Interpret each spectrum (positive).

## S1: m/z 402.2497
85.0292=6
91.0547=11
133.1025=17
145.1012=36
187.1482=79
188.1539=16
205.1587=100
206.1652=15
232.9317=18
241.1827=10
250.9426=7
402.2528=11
Fragments with one fitting formula: 145.1012 C11H13+, 91.0547 C7H7+, 85.0292 C4H5O2+. Retention 3.1 min.

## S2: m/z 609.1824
85.0285=26 "C4H5O2+"
287.0585=5
299.0543=58 "C16H11O6+"
300.0623=16 "C16H12O6+•"
313.0728=7
315.0491=70 "C16H11O7+"
324.6619=4
327.0544=5 "C10H15O12+"
329.0701=23 "C10H17O12+"
339.0531=8
339.0936=32 "C12H19O11+"
340.0943=6
353.0337=7 "C11H13O13+"
360.1077=33
367.0818=53 "C20H15O7+"
368.0886=6
377.0679=6
395.0760=100
396.0870=23
409.0999=23 "C15H21O13+"
413.0862=51 "C21H17O9+"
414.0982=14
427.1108=21
428.1115=6
431.1057=23
432.1081=5
445.1205=17 "C15H25O15+"
463.1297=8
Composition C28H33O15+; not identified further. Class: Flavonoids. Confidence 0.99. Retention 3.0 min.

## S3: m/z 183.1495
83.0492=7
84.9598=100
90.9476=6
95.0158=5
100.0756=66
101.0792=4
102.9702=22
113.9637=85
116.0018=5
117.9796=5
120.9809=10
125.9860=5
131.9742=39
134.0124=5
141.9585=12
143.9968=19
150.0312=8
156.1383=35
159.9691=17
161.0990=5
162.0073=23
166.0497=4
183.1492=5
Composition C10H19N2O+; not identified further. This scan alone may not settle the call. Much of the strong signal is not assigned to this ion. Retention 3.0 min.

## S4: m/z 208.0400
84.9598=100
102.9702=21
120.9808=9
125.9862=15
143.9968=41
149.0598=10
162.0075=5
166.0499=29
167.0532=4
Probably not a sample metabolite as such: calcium adduct ion, CaC7H10N3O2+. This scan alone may not settle the call. Confidence 0.77. Retention 3.0 min.

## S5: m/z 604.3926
115.0769=10
117.0910=100 "C6H13O2+"
118.0955=10
175.1332=56 "C9H19O3+"
176.1382=8
215.8668=6
224.1028=8
233.1783=26 "C15H23NO+•"
246.2267=6
425.3177=29
Best ion formula, uncertain: C27H58NO13+. Confidence 0.82. Retention 3.1 min.

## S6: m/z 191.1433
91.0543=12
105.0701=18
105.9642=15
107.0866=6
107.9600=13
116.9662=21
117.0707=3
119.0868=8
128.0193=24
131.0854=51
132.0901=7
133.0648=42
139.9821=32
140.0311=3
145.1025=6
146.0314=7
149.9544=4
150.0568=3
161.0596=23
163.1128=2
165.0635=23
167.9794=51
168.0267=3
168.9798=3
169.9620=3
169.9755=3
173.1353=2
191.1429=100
Likely formula C13H18O ([M+H]+, ion C13H19O+). Retention 3.1 min.

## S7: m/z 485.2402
90.9775=6
109.1021=6 "C8H13+"
111.0818=16
135.1180=6
140.0692=7
219.1743=100 "C15H23O+"
220.1819=21 "C15H24O+•"
220.9370=7
237.1889=19
350.8964=6
351.7744=4
Likely formula C24H36O10 ([M+H]+, ion C24H37O10+). Class: Prenol lipids. This scan alone may not settle the call. Confidence 0.85. Retention 3.1 min.

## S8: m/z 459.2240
89.0607=17 "C4H9O2+"
95.0857=20 "C7H11+"
107.0865=12 "C8H11+"
109.1012=63 "C8H13+"
110.1055=5
119.0855=30 "C9H11+"
121.1026=14
123.0815=5
133.0873=12
133.1011=22 "C10H13+"
135.1169=100 "C10H15+"
136.1209=9
137.0972=11
151.1497=11
175.1479=52 "C13H19+"
176.1532=6
193.1588=56 "C13H21O+"
194.1645=12
211.1692=80 "C13H23O2+"
212.1755=15
256.9088=5
324.8981=11
447.3534=4
Tentatively CC1=CC(=O)CC(C)(C)C1CCC(C)OC1OC(COC(=O)CC(=O)O)C(O)C(O)C1O or a related isomer (C22H34O10, [M+H]+). Class: Fatty Acyls. Confidence 0.67. Retention 3.0 min.
Chance of each structure for C22H34O10 [M+H]+: 0.67 CC1=CC(=O)CC(C)(C)C1CCC(C)OC1OC(COC(=O)CC(=O)O)C(O)C(O)C1O; 0.33 not listed

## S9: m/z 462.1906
107.0503=32
121.0647=55 "C8H9O+"
137.0612=8
145.0295=12
147.0449=9 "C9H7O2+"
149.0615=8
157.0671=7
161.0621=7
175.0390=64 "C10H7O3+"
176.0440=7
177.0546=47 "C10H9O3+"
201.0545=55 "C12H9O3+"
247.0787=6
289.0900=11
295.0956=45 "C18H15O4+"
296.1039=8
307.1024=8
325.1062=100 "C19H17O5+"
326.1150=27 "C19H18O5+•"
358.8654=8
Best ion formula, uncertain: C27H28NO6+. Confidence 0.81. Retention 3.0 min.

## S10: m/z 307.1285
97.0648=11 "C6H9O+"
110.0613=4
138.0549=9 "C7H8NO2+"
159.0673=4
166.0499=71 "C8H8NO3+"
167.0535=7
263.1427=3
307.1279=100 "C15H19N2O5+ precursor"
Best ion formula, uncertain: C15H19N2O5+. Another ion of the same compound would help confirm this. Confidence 0.65. Retention 3.0 min.

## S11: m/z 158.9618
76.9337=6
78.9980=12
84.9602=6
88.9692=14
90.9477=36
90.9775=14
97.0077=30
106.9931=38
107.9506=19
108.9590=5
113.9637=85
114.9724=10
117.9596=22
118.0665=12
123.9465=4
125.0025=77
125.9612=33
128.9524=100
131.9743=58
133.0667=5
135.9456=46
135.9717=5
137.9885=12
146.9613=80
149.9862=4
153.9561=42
Reads as inorganic or metal-containing ion. Confidence 0.80. Retention 3.0 min.

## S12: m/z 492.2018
121.0650=30 "C8H9O+"
137.0597=100 "C8H9O2+"
138.0643=13
147.0452=5
161.0612=5
175.0411=4
175.0755=36 "C11H11O2+"
187.0775=7
201.0545=95 "C12H9O3+"
202.0609=17
205.0882=5
265.0876=6
279.1054=5
305.0824=5 "C19H13O4+"
307.1022=5
311.1314=7
325.1105=12 "C22H15NO2+•"
337.1097=6
355.1183=26 "C20H19O6+"
492.1991=25 "C28H30NO7+ precursor"
Best ion formula, uncertain: C28H30NO7+. Confidence 0.83. Retention 3.0 min.

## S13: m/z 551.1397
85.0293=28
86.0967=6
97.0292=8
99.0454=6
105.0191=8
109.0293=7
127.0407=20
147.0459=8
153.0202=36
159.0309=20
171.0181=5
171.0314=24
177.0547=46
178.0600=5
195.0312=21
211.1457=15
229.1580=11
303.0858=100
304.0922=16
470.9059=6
Fragments with one fitting formula: 109.0293 C6H5O2+, 105.0191 C3H5O4+, 97.0292 C5H5O2+, 86.0967 C5H12N+, 85.0293 C4H5O2+. Retention 3.1 min.

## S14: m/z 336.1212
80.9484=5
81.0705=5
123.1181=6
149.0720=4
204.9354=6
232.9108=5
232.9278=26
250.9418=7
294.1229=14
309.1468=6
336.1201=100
Composition C18H19NNaO4+; not identified further. Another ion of the same compound would help confirm this. Retention 3.1 min.

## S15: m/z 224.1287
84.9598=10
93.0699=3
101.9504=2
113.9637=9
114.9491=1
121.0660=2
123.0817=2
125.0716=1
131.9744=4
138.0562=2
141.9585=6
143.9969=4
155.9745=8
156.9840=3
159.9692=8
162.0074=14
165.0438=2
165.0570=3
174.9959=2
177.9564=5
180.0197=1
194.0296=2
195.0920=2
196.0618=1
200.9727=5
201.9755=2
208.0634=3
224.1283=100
Best ion formula, uncertain: C12H18NO3+. This spectrum alone may not be enough to confirm it. Retention 3.0 min.

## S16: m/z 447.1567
89.0604=2 "C4H9O2+"
206.9310=1
230.9406=1
301.1196=12
317.0922=9 "C14H18N2NaO3S+"
373.0895=2
429.1484=2
447.1557=100 "C20H28N2NaO6S+ precursor"
Best ion formula, uncertain: C20H28N2NaO6S+. This scan alone may not settle the call. Confidence 0.73. Retention 3.1 min.

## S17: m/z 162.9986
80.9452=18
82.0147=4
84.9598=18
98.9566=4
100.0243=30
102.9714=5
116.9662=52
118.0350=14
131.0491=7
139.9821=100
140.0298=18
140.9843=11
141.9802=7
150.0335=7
Reads as inorganic or metal-containing ion. This scan alone may not settle the call. Confidence 0.78. Retention 3.2 min.

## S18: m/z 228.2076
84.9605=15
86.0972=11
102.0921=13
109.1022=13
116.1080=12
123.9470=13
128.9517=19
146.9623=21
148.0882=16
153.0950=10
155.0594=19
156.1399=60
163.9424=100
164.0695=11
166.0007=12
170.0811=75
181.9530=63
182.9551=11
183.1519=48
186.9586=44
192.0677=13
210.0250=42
Best ion formula, uncertain: C12H26N3O+. This scan alone may not settle the call. Retention 3.0 min.

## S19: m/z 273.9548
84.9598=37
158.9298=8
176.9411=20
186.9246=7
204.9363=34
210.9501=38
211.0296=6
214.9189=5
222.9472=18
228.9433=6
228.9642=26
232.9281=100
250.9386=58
Reads as inorganic or metal-containing ion. Confidence 0.80. Retention 3.2 min.

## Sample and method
Sample origin: Zea mays with Bacillus subtilis
Mass spectrometer: Q-Exactive
Preparation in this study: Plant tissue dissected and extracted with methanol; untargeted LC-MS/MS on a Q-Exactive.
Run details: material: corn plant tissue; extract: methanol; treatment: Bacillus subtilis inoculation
Project: Corn-Bacillus Interaction V
Accession: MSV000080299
